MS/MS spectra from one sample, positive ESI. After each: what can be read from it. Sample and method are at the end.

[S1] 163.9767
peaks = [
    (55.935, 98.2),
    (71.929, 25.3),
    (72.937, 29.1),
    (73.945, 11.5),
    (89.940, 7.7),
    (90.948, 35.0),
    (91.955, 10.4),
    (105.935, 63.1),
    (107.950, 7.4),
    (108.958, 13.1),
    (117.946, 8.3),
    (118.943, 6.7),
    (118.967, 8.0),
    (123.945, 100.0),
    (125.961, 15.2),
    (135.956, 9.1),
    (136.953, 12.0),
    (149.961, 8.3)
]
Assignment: Likely inorganic or metal-containing ion. Eluted at 5.2 min.

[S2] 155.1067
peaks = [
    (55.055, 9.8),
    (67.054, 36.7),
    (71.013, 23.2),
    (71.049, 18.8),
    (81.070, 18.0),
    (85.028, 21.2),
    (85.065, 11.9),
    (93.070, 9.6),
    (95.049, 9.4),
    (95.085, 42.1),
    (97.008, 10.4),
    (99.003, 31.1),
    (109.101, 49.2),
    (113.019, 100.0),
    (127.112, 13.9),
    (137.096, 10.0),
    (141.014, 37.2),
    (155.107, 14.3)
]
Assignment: Ion C9H15O2+, likely [M+H]+ of C9H14O2; structure open. Eluted at 5.1 min.
Ranked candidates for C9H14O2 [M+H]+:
  5-pentyl-3H-furan-2-one, CCCCCC1=CCC(=O)O1 (0.23)
  none of these (0.77)
Peak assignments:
  155.107 precursor
  137.096 C9H13O+ loss of H2O
  127.112 C8H15O+ loss of CO
  109.101 C8H13+ loss of CH2O2
  95.085 C7H11+ loss of C2H4O2
  95.049 C6H7O+ loss of C3H8O
  93.070 C7H9+ loss of C2H6O2
  85.065 C5H9O+ loss of C4H6O
  85.028 C4H5O2+ loss of C5H10
  81.070 C6H9+ loss of C3H6O2
  71.049 C4H7O+ loss of C5H8O
  71.013 C3H3O2+ loss of C6H12
  67.054 C5H7+ loss of C4H8O2
  55.055 C4H7+

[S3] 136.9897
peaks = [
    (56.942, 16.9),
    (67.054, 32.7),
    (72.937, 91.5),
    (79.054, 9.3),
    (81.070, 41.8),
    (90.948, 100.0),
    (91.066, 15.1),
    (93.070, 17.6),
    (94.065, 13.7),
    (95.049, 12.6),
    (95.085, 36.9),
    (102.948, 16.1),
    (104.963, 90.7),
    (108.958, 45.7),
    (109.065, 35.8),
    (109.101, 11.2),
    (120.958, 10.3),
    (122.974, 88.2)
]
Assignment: Likely inorganic or metal-containing ion. Eluted at 5.1 min.

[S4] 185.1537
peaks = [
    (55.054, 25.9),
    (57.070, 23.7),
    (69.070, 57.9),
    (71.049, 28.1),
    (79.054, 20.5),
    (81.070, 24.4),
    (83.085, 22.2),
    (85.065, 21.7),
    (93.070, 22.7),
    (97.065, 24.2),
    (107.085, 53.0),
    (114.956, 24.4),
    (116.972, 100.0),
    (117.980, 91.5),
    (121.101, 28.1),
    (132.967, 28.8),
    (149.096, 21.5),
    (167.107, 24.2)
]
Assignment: Ion C11H21O2+, likely [M+H]+ of C11H20O2; structure open. Eluted at 5.1 min.
Peak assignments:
  121.101 C9H13+ loss of C2H8O2
  107.085 C8H11+ loss of C3H10O2
  97.065 C6H9O+ loss of C5H12O
  93.070 C7H9+ loss of C4H12O2
  85.065 C5H9O+
  83.085 C6H11+
  81.070 C6H9+
  79.054 C6H7+
  71.049 C4H7O+
  69.070 C5H9+
  57.070 C4H9+
  55.054 C4H7+

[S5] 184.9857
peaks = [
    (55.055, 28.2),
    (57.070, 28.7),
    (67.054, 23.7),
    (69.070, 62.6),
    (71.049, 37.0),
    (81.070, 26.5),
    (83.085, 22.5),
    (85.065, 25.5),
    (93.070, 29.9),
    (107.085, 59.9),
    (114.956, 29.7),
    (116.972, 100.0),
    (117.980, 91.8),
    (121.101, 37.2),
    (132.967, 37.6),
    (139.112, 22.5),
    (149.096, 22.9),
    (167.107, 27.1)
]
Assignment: Likely inorganic or metal-containing ion. This scan alone may not settle the call. Eluted at 5.1 min.

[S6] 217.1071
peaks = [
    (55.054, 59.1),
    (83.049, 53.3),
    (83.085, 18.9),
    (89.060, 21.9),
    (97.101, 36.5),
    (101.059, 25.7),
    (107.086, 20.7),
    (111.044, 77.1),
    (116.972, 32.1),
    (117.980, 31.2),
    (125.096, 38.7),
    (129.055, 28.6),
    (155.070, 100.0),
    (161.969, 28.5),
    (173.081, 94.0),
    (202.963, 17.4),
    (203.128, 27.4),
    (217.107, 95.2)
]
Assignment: Best ion formula, uncertain: C10H17O5+. Eluted at 5.2 min.
Ranked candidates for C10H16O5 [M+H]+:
  Lactone G (AA-DEG), O=C1CCCCC(=O)OCCOCCO1 (0.15)
  none of these (0.85)
Peak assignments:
  217.107 precursor
  173.081 C8H13O4+ loss of C2H4O
  155.070 C8H11O3+ loss of C2H6O2
  129.055 C6H9O3+ loss of C4H8O2
  125.096 C8H13O+ loss of C2H4O4
  111.044 C6H7O2+
  107.086 C8H11+
  101.059 C5H9O2+
  97.101 C7H13+
  89.060 C4H9O2+
  83.085 C6H11+
  83.049 C5H7O+
  55.054 C4H7+

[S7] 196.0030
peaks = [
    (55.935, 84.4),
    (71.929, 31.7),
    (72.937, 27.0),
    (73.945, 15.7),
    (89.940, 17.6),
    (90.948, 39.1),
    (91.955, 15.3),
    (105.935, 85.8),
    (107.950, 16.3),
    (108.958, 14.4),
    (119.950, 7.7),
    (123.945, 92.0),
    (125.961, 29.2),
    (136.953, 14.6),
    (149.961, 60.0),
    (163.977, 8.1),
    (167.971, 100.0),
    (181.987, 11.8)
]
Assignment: Likely inorganic or metal-containing ion. Eluted at 5.1 min.

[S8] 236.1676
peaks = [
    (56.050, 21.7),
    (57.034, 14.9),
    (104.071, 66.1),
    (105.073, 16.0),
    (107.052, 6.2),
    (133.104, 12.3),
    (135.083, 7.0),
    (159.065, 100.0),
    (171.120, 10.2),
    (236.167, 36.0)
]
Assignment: Low-mass fragments fit 104.071 C4H10NO2+. Eluted at 5.2 min.

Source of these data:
MS platform: Q Exactive
Study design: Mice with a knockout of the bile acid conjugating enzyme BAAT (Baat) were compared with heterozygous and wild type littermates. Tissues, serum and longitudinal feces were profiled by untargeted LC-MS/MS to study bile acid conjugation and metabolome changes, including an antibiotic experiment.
Sample metadata: run type: blank
Dataset: BAAT knockout mouse metabolome
